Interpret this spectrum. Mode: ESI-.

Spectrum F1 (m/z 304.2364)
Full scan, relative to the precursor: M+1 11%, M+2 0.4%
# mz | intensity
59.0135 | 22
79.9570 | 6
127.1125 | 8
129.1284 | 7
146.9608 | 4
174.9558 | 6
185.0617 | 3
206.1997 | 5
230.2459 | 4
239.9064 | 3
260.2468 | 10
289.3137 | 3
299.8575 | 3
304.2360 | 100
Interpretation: Ion formula C20H31O2-; adduct and structure open. The selected precursor is its M+1 isotope peak. Retention time: 611 s. Collision energy 35.

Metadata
Organism: Homo sapiens
Instrument: Thermo Fusion Tribrid Orbitrap
Treatment: before FMT-AID
Material: colon biopsy
Clinical group: ulcerative colitis
Sample: sample source: Biopsy; chromatography: Reversed phase; ACQUITY UPLC CSH C18 (100 x 1 mm, 1.7 um); factor: Pre-FMT
Project: Assessment of the effects of Faecal microbiota transplantation with anti-inflammatory diet (FMT-AID) on mucosal metabolome in patients with ulcerative colitis.
